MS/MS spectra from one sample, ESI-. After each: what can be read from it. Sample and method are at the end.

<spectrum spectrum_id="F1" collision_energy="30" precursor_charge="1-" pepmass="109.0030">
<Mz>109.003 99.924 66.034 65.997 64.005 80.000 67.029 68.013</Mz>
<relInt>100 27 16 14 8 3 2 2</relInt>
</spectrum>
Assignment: Mass differences fit HNCO to 65.997. No confident formula. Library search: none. Retention 752 s.

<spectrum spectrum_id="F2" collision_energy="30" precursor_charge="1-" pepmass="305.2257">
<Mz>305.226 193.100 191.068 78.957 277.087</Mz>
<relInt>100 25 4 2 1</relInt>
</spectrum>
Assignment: Tentative formulas, best first: C23H29-, score 0.75. The first would be C23H30 as [M-H]-. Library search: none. Retention 752 s.

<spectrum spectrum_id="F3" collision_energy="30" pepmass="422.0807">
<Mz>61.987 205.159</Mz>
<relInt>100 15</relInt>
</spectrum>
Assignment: Likely inorganic or metal-containing ion. The spectrum may be mixed. Retention 753 s.

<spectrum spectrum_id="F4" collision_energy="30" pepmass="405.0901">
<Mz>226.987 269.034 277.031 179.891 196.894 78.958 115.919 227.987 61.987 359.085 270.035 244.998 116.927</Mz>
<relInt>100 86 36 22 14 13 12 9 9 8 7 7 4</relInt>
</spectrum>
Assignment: Tentative formulas, best first: C19H15F2N2O6-, score 0.14. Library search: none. Retention 753 s.

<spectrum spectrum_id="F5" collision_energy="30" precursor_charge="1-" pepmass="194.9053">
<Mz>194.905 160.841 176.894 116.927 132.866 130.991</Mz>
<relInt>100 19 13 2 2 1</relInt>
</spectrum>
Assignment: Likely inorganic or metal-containing ion. Retention 754 s.

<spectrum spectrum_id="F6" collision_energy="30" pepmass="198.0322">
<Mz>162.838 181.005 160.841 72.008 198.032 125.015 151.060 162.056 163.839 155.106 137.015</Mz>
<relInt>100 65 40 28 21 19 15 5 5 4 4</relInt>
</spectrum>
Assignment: Tentative composition C9H9ClNO2-. The call may need more than this one scan. The spectrum may be mixed. Retention 754 s.

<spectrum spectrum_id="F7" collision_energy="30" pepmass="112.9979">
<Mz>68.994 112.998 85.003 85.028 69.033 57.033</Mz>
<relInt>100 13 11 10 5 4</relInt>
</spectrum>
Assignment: Likely formula C3H2N2O3 ([M-H]-, ion C3HN2O3-). Much of the strong signal is not assigned to this ion. The spectrum may be mixed. Retention 754 s.

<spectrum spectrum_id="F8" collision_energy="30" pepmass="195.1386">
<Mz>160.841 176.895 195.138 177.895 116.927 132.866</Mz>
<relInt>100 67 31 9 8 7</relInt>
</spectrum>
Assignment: Tentative composition C12H19O2-. The spectrum may be mixed. Retention 754 s.

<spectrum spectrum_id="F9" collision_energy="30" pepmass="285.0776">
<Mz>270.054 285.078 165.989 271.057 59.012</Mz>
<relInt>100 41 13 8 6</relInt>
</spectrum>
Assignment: Probably not a sample metabolite as such: iron adduct ion, FeC13H20NONa-. Retention 755 s.

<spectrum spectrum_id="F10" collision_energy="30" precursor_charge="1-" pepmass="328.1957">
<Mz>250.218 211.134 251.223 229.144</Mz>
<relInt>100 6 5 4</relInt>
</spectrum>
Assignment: Tentative formulas, best first: C17H30NO3S-, score 0.41. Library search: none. Retention 755 s.

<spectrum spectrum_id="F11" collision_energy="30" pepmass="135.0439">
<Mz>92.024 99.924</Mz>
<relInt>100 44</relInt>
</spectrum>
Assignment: Likely formula C8H8O2 ([M-H]-, ion C8H7O2-). The spectrum may be mixed. Retention 756 s.
Chance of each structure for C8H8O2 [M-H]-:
Phenylacetic acid, O=C(O)Cc1ccccc1, p=12%
4-Hydroxyacetophenone, CC(=O)c1ccc(O)cc1, p=7%
3-Hydroxyacetophenone, CC(=O)c1cccc(O)c1, p=6%
CC(O)=C1C=CC=CC1=O, p=4%
4-Methylbenzoic acid, Cc1ccc(C(=O)O)cc1, p=3%
something else, p=68%

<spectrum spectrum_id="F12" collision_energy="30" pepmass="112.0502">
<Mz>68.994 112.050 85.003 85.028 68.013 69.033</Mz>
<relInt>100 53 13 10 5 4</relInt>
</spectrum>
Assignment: Tentative composition C4H6N3O-. The spectrum may be mixed. Retention 756 s.

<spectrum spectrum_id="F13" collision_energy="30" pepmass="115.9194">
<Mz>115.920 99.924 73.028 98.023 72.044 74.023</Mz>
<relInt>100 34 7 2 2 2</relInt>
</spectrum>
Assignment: Likely inorganic or metal-containing ion. Retention 757 s.

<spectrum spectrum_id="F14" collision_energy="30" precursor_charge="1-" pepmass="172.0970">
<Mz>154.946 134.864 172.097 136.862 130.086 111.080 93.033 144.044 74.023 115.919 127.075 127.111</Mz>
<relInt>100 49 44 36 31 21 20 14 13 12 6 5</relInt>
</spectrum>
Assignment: Likely formula C8H15NO3 ([M-H]-, ion C8H14NO3-). Much of the strong signal is not assigned to this ion. The spectrum may be mixed. Retention 757 s.

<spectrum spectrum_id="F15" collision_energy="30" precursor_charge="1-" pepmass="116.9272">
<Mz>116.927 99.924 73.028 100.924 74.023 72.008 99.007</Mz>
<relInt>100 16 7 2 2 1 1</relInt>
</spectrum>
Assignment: No confident formula. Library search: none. Retention 758 s.

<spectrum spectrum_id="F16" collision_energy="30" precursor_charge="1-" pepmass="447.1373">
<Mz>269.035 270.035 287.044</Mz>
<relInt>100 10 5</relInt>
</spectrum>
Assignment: Tentative formulas, best first: C16H23N4O11-, score 0.19. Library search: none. Retention 758 s.

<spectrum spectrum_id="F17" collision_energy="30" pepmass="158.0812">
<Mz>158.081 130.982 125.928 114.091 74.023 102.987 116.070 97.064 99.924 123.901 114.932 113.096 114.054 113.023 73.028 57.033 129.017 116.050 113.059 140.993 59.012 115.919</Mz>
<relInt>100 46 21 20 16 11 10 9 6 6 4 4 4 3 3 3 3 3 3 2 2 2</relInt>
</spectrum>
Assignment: Tentative composition C7H12NO3-. Retention 758 s.

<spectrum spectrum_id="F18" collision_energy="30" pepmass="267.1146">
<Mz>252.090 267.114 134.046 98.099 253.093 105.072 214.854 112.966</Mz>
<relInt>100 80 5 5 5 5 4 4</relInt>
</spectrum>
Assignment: Tentative formulas, best first: C16H15N2O2-, score 0.20. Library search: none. Retention 759 s.

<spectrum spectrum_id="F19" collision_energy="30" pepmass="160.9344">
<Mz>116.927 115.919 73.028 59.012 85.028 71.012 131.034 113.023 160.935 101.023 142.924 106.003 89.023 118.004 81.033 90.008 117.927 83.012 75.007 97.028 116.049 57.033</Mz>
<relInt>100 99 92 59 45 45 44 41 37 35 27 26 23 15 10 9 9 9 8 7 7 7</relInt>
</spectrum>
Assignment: No confident formula. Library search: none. The spectrum may be mixed. Retention 759 s.

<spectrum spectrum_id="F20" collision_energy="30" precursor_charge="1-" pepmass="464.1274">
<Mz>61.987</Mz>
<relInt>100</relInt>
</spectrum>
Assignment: Tentative formulas, best first: C25H23NO6P-, score 0.10. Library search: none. Retention 759 s.

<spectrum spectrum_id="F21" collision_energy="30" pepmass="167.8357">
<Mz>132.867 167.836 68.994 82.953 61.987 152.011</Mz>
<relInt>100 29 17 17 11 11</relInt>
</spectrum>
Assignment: Likely inorganic or metal-containing ion. The spectrum may be mixed. Retention 760 s.

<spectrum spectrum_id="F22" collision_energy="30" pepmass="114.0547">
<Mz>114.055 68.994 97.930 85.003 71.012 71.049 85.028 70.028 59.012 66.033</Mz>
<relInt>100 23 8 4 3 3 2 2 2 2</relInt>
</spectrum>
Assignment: Ion formula C5H8NO2-; adduct and structure open. Retention 761 s.

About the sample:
Organism: Mus musculus
Mass spectrometer: Thermo Q Exactive Orbitrap
Material: kidney
Method: negative mode
Strain: C57BL/6
Treatment: sham surgery
Time: day 21 after surgery
Project: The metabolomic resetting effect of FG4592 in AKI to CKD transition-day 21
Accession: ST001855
